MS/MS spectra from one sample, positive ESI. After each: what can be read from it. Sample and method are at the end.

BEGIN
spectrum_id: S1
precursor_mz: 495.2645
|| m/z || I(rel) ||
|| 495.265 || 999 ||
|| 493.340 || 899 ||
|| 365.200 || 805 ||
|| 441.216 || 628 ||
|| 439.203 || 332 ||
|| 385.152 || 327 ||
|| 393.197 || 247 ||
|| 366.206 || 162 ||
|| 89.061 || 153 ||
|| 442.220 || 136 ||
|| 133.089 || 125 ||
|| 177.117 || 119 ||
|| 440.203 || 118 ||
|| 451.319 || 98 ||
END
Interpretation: Best ion formula, uncertain: C30H40O4P+. This scan alone may not settle the call. Elutes at 486 s.

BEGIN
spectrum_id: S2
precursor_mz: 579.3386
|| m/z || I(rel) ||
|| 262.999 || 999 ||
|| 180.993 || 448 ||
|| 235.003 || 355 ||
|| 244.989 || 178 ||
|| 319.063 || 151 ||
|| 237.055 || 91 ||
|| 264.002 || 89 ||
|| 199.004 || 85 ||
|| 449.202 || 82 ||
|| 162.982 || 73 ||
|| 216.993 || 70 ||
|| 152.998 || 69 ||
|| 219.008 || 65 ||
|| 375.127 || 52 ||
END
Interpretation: Best ion formula, uncertain: C28H52O10P+. This scan alone may not settle the call. Elutes at 493 s.

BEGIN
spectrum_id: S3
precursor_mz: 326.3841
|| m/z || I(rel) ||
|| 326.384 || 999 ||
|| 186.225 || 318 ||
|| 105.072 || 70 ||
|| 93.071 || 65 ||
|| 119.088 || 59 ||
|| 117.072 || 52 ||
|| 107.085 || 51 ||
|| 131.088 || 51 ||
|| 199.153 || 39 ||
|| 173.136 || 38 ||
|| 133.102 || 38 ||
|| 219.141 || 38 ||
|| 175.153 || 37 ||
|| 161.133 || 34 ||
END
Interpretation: Composition C22H48N+; not identified further. This scan alone may not settle the call. Elutes at 476 s.

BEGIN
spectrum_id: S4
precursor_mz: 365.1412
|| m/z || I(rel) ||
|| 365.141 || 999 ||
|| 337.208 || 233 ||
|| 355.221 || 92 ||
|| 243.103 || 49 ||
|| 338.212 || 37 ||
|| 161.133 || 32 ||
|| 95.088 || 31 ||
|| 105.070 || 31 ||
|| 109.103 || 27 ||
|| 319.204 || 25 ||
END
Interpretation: Best ion formula, uncertain: C20H22NaO5+. This scan alone may not settle the call. Elutes at 490 s.

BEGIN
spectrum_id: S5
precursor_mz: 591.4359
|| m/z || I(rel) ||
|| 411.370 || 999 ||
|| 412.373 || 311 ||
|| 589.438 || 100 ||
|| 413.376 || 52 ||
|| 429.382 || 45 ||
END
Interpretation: Best ion formula, uncertain: C35H59O7+. This scan alone may not settle the call. Elutes at 479 s.

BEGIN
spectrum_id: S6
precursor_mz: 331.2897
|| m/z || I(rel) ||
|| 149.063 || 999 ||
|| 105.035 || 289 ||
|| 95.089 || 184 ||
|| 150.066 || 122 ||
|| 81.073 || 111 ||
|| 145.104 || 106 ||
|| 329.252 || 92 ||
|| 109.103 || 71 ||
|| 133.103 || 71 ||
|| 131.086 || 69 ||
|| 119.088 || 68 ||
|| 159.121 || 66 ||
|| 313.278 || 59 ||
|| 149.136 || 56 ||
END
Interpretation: Best ion formula, uncertain: C19H39O4+. This scan alone may not settle the call. Much of the strong signal is not assigned to this ion. Elutes at 477 s.

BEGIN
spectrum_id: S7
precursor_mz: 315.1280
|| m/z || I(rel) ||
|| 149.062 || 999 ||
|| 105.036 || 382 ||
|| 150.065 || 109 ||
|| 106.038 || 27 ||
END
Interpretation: [M+H]+ of C18H18O5; probably Diethylene glycol dibenzoate, O=C(OCCOCCOC(=O)c1ccccc1)c1ccccc1 or a near isomer. (p = 0.89). Elutes at 488 s.
Chance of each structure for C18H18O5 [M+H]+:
  45% Diethylene glycol dibenzoate, O=C(OCCOCCOC(=O)c1ccccc1)c1ccccc1
  55% none of these
Annotated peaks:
  105.036 C7H5O+
  149.062 C9H9O2+

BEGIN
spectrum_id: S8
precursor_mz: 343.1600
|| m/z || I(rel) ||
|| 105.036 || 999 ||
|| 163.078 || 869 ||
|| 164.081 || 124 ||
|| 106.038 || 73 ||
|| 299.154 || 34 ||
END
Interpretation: [M+H]+ of C20H22O5; probably Di(propylene glycol) dibenzoate, CC(COCC(C)OC(=O)c1ccccc1)OC(=O)c1ccccc1 or a near isomer. Class: Benzene and substituted derivatives. This scan alone may not settle the call. (p = 0.76). Elutes at 492 s.
Chance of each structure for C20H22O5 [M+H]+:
  35% Di(propylene glycol) dibenzoate, CC(COCC(C)OC(=O)c1ccccc1)OC(=O)c1ccccc1
  8% 2-(2-benzoyloxypropoxy)propyl benzoate, CC(COC(=O)c1ccccc1)OCC(C)OC(=O)c1ccccc1
  7% 3-(3-benzoyloxypropoxy)propyl benzoate, O=C(OCCCOCCCOC(=O)c1ccccc1)c1ccccc1
  6% 2-(1-benzoyloxypropan-2-yloxy)propyl benzoate, CC(COC(=O)c1ccccc1)OC(C)COC(=O)c1ccccc1
  44% none of these
Annotated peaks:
  105.036 C7H5O+

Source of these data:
Organism or sample type: Homo sapiens
MS platform: maXis
Preparation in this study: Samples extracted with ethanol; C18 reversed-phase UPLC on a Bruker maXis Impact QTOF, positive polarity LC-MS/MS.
This injection: clinical group: healthy late preterm infant; method: C18 RP-UPLC maXis Impact positive mode; material: feces
Keywords: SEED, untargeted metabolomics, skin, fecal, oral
